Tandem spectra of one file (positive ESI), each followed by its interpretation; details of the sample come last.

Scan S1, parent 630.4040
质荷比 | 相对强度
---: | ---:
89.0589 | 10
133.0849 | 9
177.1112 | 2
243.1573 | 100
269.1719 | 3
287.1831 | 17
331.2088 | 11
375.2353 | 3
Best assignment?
C29H60NO13+; most likely C29H56O13 as [M+NH4]+. No structure assigned. Eluted at 7.0 min.
Ranked candidates for C29H56O13 [M+NH4]+: O=C(O)CCCCCCCCCC(=O)OCCOCCOCCOCCOCCOCCOCCOCCOCCO (in silico): 9%; O=C(CCCCCCCCCC(=O)OCCOCCOCCOCCOCCO)OCCOCCOCCOCCO (in silico): 3%; not listed: 88%
Assigned peaks: 89.0589: C4H9O2+; 133.0849: C6H13O3+; 243.1573: C13H23O4+; 287.1831: C15H27O5+; 331.2088: C17H31O6+

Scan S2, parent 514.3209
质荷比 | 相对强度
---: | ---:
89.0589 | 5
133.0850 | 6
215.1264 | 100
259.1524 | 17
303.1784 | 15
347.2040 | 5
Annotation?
C23H48NO11+; most likely C23H44O11 as [M+NH4]+. No structure assigned. Eluted at 5.8 min.
Ranked candidates for C23H44O11 [M+NH4]+: O=C(O)CCCCCCCC(=O)OCCOCCOCCOCCOCCOCCOCCO (in silico): 15%; O=C(CCCCCCCC(=O)OCCOCCOCCOCCO)OCCOCCOCCO (in silico): 7%; not listed: 78%
Assigned peaks: 89.0589: C4H9O2+; 133.0850: C6H13O3+; 215.1264: C11H19O4+; 259.1524: C13H23O5+

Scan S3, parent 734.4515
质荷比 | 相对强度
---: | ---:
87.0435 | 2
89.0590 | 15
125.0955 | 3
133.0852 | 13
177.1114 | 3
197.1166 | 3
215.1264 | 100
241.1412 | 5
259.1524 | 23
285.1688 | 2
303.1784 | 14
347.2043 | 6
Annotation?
C33H68NO16+; most likely C33H64O16 as [M+NH4]+. No structure assigned. Eluted at 6.2 min.
Assigned peaks: 89.0590: C4H9O2+; 133.0852: C6H13O3+; 215.1264: C11H19O4+; 241.1412: C13H21O4+; 259.1524: C13H23O5+; 303.1784: C15H27O6+; 347.2043: C17H31O7+

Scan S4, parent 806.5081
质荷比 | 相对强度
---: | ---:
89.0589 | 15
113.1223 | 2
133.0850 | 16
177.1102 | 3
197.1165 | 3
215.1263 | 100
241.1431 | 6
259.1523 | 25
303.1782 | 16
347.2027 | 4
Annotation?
Ion formula probably C37H76NO17+. Eluted at 6.3 min.
Assigned peaks: 89.0589: C4H9O2+; 133.0850: C6H13O3+; 215.1263: C11H19O4+; 259.1523: C13H23O5+; 303.1782: C15H27O6+

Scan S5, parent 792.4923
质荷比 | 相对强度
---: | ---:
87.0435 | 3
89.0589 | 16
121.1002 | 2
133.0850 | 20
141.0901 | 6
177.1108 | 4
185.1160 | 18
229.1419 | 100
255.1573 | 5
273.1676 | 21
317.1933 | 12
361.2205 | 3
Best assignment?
C36H74NO17+; most likely C36H70O17 as [M+NH4]+. No structure assigned. Eluted at 6.7 min.
Assigned peaks: 89.0589: C4H9O2+; 133.0850: C6H13O3+; 141.0901: C8H13O2+; 185.1160: C10H17O3+; 229.1419: C12H21O4+; 255.1573: C14H23O4+; 273.1676: C14H25O5+; 317.1933: C16H29O6+

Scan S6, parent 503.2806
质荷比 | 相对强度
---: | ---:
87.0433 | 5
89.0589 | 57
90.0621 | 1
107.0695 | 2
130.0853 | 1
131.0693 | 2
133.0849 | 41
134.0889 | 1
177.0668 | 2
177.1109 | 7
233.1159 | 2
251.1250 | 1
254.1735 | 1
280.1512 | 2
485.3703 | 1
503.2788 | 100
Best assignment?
C23H44NaO10+; most likely C23H44O10 as [M+Na]+. No structure assigned. Another ion of the same compound would help confirm this. Eluted at 6.9 min.
Assigned peaks: 87.0433: C4H7O2+; 89.0589: C4H9O2+; 133.0849: C6H13O3+; 177.1109: C8H17O4+; 503.2788: C23H44NaO10+ precursor

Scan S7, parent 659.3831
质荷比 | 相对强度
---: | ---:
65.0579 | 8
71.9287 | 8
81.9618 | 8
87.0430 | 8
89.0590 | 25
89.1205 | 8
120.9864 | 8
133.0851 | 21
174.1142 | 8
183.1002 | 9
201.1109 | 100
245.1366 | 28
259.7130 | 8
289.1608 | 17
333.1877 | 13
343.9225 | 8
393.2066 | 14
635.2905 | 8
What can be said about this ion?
C30H59O15+; most likely C30H58O15 as [M+H]+. No structure assigned. This scan alone may not settle the call. Eluted at 5.7 min.
Ranked candidates for C30H58O15 [M+H]+: O=C(O)CCCCCCC(=O)OCCOCCOCCOCCOCCOCCOCCOCCOCCOCCOCCO (in silico): 6%; O=C(CCCCCCC(=O)OCCOCCOCCOCCOCCOCCO)OCCOCCOCCOCCOCCO (in silico): 4%; not listed: 90%
Assigned peaks: 87.0430: C4H7O2+; 89.0590: C4H9O2+; 133.0851: C6H13O3+; 183.1002: C10H15O3+; 201.1109: C10H17O4+; 245.1366: C12H21O5+; 333.1877: C16H29O7+

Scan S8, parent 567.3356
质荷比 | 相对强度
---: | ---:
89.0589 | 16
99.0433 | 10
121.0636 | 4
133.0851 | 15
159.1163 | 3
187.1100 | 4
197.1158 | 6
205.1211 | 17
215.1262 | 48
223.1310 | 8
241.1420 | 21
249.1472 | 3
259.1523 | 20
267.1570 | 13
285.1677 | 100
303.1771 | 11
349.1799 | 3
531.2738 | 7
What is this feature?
C27H51O12+; most likely C27H50O12 as [M+H]+. No structure assigned. Eluted at 6.0 min.
Assigned peaks: 89.0589: C4H9O2+; 99.0433: C5H7O2+; 121.0636: C8H9O+; 133.0851: C6H13O3+; 187.1100: C13H15O+; 197.1158: C11H17O3+; 205.1211: C13H17O2+; 215.1262: C11H19O4+; 223.1310: C13H19O3+; 241.1420: C13H21O4+; 259.1523: C13H23O5+; 267.1570: C15H23O4+; 285.1677: C15H25O5+

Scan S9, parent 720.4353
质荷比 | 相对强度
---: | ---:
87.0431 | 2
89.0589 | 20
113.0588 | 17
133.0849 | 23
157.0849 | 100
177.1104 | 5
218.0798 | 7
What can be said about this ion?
Ion formula probably C32H66NO16+. The call may need more than this one scan. Eluted at 5.6 min.
Ranked candidates for C32H62O16 [M+NH4]+: O=C(CCCCCCC(=O)OCCOCCOCCOCCOCCOCCO)OCCOCCOCCOCCOCCOCCO (in silico): 5%; O=C(O)CCCCCCC(=O)OCCOCCOCCOCCOCCOCCOCCOCCOCCOCCOCCOCCO (in silico): 5%; not listed: 90%
Assigned peaks: 89.0589: C4H9O2+; 113.0588: C6H9O2+; 133.0849: C6H13O3+; 157.0849: C8H13O3+; 177.1104: C8H17O4+; 218.0798: C12H12NO3+

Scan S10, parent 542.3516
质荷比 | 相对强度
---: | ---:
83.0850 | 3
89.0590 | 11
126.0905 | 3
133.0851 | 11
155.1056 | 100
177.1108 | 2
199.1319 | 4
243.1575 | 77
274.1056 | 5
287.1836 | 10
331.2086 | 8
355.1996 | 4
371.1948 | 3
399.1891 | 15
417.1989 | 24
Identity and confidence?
C25H52NO11+; most likely C25H48O11 as [M+NH4]+. No structure assigned. This scan alone may not settle the call. Eluted at 6.9 min.
Ranked candidates for C25H48O11 [M+NH4]+: O=C(O)CCCCCCCCCC(=O)OCCOCCOCCOCCOCCOCCOCCO (in silico): 15%; not listed: 85%
Assigned peaks: 89.0590: C4H9O2+; 133.0851: C6H13O3+; 155.1056: C9H15O2+; 243.1575: C13H23O4+; 274.1056: C15H16NO4+; 287.1836: C15H27O5+

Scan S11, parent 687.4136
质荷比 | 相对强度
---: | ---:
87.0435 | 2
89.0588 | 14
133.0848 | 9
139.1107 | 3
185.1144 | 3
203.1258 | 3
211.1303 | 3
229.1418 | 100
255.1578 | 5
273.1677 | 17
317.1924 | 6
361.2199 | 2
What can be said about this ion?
Ion formula probably C32H63O15+. Eluted at 6.6 min.
Assigned peaks: 89.0588: C4H9O2+; 133.0848: C6H13O3+; 229.1418: C12H21O4+; 255.1578: C14H23O4+; 273.1677: C14H25O5+

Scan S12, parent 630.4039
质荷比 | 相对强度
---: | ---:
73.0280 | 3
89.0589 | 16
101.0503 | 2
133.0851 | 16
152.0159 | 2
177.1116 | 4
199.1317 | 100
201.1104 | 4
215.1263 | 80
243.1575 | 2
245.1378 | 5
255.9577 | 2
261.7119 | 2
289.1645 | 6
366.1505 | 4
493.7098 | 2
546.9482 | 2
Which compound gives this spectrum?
C29H60NO13+; most likely C29H56O13 as [M+NH4]+. No structure assigned. Eluted at 6.6 min.
Assigned peaks: 89.0589: C4H9O2+; 133.0851: C6H13O3+; 199.1317: C11H19O3+; 201.1104: C10H17O4+; 215.1263: C11H19O4+

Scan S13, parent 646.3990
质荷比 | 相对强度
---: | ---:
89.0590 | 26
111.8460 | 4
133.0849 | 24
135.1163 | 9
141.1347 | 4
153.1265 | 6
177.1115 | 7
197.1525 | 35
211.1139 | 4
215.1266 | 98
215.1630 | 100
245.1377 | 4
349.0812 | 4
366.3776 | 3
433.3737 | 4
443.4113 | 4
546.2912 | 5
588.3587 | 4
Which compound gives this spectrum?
C29H60NO14+; most likely C29H56O14 as [M+NH4]+. No structure assigned. This scan alone may not settle the call. Eluted at 6.7 min.
Ranked candidates for C29H56O14 [M+NH4]+: COC(=O)CCCCCCC(=O)OCCOCCOCCOCCOCCOCCOCCOCCOCCOCCO (in silico): 7%; O=C(O)CCCCCCCC(=O)OCCOCCOCCOCCOCCOCCOCCOCCOCCOCCO (in silico): 3%; not listed: 90%
Assigned peaks: 89.0590: C4H9O2+; 133.0849: C6H13O3+; 135.1163: C10H15+; 153.1265: C10H17O+; 177.1115: C8H17O4+; 197.1525: C12H21O2+; 215.1266: C11H19O4+; 215.1630: C12H23O3+

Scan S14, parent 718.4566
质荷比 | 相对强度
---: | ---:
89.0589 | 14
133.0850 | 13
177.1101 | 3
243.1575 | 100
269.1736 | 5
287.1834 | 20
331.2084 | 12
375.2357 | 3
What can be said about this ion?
C33H68NO15+; most likely C33H64O15 as [M+NH4]+. No structure assigned. Eluted at 7.1 min.
Assigned peaks: 89.0589: C4H9O2+; 133.0850: C6H13O3+; 243.1575: C13H23O4+; 269.1736: C15H25O4+; 287.1834: C15H27O5+; 331.2084: C17H31O6+

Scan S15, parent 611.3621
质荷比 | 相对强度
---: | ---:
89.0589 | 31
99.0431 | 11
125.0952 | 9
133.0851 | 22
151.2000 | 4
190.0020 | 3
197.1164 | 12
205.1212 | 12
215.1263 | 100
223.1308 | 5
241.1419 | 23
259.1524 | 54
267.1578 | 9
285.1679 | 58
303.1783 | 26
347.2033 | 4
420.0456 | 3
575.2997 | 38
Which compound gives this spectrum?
Ion formula probably C29H55O13+. Eluted at 6.1 min.
Assigned peaks: 89.0589: C4H9O2+; 99.0431: C5H7O2+; 125.0952: C8H13O+; 133.0851: C6H13O3+; 197.1164: C11H17O3+; 205.1212: C13H17O2+; 215.1263: C11H19O4+; 223.1308: C13H19O3+; 241.1419: C13H21O4+; 259.1524: C13H23O5+; 267.1578: C15H23O4+; 285.1679: C15H25O5+; 303.1783: C15H27O6+; 347.2033: C17H31O7+

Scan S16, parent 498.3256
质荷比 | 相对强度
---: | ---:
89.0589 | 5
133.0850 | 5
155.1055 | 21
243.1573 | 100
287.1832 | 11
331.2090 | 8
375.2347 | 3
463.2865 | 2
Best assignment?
C23H48NO10+; most likely C23H44O10 as [M+NH4]+. No structure assigned. Eluted at 6.8 min.
Ranked candidates for C23H44O10 [M+NH4]+: O=C(O)CCCCCCCCCC(=O)OCCOCCOCCOCCOCCOCCO (in silico): 16%; not listed: 84%
Assigned peaks: 89.0589: C4H9O2+; 133.0850: C6H13O3+; 155.1055: C9H15O2+; 243.1573: C13H23O4+

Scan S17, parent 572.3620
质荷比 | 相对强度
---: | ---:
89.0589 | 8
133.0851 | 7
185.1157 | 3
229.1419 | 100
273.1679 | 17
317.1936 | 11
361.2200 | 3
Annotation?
Tentatively O=C(CCCCCCCCC(=O)OCCOCCOCCOCCO)OCCOCCOCCOCCO (C26H50O12, [M+NH4]+). Eluted at 6.4 min.
Ranked candidates for C26H50O12 [M+NH4]+: O=C(CCCCCCCCC(=O)OCCOCCOCCOCCO)OCCOCCOCCOCCO: 67%; not listed: 33%
Assigned peaks: 89.0589: C4H9O2+; 133.0851: C6H13O3+; 229.1419: C12H21O4+; 273.1679: C14H25O5+

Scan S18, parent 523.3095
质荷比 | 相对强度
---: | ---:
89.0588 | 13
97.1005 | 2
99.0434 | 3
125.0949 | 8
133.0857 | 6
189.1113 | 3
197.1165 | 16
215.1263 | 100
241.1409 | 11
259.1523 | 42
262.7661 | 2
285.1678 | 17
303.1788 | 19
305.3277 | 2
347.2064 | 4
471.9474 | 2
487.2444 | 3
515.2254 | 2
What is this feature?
Ion formula probably C25H47O11+. Another ion of the same compound would help confirm this. Eluted at 5.9 min.
Assigned peaks: 89.0588: C4H9O2+; 125.0949: C8H13O+; 133.0857: C6H13O3+; 197.1165: C11H17O3+; 215.1263: C11H19O4+; 241.1409: C13H21O4+; 259.1523: C13H23O5+; 285.1678: C15H25O5+; 303.1788: C15H27O6+

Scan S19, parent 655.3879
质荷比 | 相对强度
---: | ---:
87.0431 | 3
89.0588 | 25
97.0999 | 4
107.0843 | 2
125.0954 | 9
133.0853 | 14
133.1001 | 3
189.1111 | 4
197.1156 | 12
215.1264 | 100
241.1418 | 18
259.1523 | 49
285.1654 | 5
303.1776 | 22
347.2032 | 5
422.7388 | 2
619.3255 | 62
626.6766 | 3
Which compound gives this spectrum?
Ion formula probably C31H59O14+. Eluted at 6.2 min.
Assigned peaks: 89.0588: C4H9O2+; 97.0999: C7H13+; 125.0954: C8H13O+; 133.0853: C6H13O3+; 189.1111: C9H17O4+; 197.1156: C11H17O3+; 215.1264: C11H19O4+; 241.1418: C13H21O4+; 259.1523: C13H23O5+; 303.1776: C15H27O6+; 347.2032: C17H31O7+

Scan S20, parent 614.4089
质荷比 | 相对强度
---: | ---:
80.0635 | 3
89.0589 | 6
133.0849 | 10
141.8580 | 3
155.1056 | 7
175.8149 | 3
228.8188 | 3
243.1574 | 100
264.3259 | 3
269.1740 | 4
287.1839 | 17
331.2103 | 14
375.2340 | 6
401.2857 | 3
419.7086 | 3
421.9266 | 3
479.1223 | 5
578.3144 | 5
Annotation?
C29H60NO12+; most likely C29H56O12 as [M+NH4]+. No structure assigned. Eluted at 7.0 min.
Assigned peaks: 89.0589: C4H9O2+; 133.0849: C6H13O3+; 155.1056: C9H15O2+; 243.1574: C13H23O4+; 287.1839: C15H27O5+

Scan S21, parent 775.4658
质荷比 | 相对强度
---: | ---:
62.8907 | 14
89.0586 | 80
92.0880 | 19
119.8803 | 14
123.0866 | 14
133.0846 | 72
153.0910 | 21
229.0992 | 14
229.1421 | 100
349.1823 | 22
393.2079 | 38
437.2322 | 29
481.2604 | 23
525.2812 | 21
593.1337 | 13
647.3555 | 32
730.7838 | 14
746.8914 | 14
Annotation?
Ion formula probably C36H71O17+. Another ion of the same compound would help confirm this. Eluted at 6.7 min.
Assigned peaks: 89.0586: C4H9O2+; 133.0846: C6H13O3+; 229.0992: C18H13+; 229.1421: C12H21O4+; 349.1823: C16H29O8+; 393.2079: C18H33O9+; 481.2604: C22H41O11+

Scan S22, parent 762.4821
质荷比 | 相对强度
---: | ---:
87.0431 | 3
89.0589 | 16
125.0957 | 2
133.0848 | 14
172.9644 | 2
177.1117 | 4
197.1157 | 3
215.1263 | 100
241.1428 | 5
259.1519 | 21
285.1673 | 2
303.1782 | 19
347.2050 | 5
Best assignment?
C35H72NO16+; most likely C35H68O16 as [M+NH4]+. No structure assigned. Eluted at 6.2 min.
Assigned peaks: 89.0589: C4H9O2+; 133.0848: C6H13O3+; 215.1263: C11H19O4+; 259.1519: C13H23O5+; 303.1782: C15H27O6+; 347.2050: C17H31O7+

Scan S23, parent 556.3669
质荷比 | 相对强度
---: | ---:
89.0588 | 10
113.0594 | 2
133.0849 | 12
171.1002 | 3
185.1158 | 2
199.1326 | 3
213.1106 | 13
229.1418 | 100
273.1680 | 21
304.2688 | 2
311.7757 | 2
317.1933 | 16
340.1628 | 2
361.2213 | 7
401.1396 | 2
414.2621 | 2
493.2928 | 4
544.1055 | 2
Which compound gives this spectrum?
C26H54NO11+; most likely C26H50O11 as [M+NH4]+. No structure assigned. Eluted at 6.4 min.
Assigned peaks: 89.0588: C4H9O2+; 133.0849: C6H13O3+; 213.1106: C11H17O4+; 229.1418: C12H21O4+; 273.1680: C14H25O5+

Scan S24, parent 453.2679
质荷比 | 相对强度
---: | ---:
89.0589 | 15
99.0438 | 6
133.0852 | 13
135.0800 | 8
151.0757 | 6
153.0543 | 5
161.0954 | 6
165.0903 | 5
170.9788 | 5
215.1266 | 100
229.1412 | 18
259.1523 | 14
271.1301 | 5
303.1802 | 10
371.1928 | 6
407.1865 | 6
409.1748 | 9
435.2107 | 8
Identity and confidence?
Ion formula probably C21H41O10+. Eluted at 5.8 min.
Ranked candidates for C21H40O10 [M+H]+: C#CCOCCOCCOCCOCCOCCOCCOCCOCCOCCO: 21%; not listed: 79%
Assigned peaks: 89.0589: C4H9O2+; 99.0438: C5H7O2+; 133.0852: C6H13O3+; 135.0800: C9H11O+; 153.0543: C8H9O3+; 161.0954: C11H13O+; 165.0903: C10H13O2+; 215.1266: C11H19O4+; 229.1412: C12H21O4+; 259.1523: C13H23O5+ loss of C8H18O5

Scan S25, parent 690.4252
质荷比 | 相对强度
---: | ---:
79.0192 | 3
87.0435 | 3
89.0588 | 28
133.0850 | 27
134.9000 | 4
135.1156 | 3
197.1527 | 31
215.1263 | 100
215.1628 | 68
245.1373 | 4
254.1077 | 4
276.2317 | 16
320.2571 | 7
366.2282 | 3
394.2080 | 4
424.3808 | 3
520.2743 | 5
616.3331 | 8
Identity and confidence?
C31H64NO15+; most likely C31H60O15 as [M+NH4]+. No structure assigned. This scan alone may not settle the call. Eluted at 6.8 min.
Ranked candidates for C31H60O15 [M+NH4]+: COC(=O)CCCCCCC(=O)OCCOCCOCCOCCOCCOCCOCCOCCOCCOCCOCCO (in silico): 15%; not listed: 85%
Assigned peaks: 89.0588: C4H9O2+; 133.0850: C6H13O3+; 197.1527: C12H21O2+; 215.1263: C11H19O4+; 215.1628: C12H23O3+; 320.2571: C20H34NO2+

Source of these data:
Source given for the study: environmental samples
Mass spectrometer: LTQ Orbitrap Elite
This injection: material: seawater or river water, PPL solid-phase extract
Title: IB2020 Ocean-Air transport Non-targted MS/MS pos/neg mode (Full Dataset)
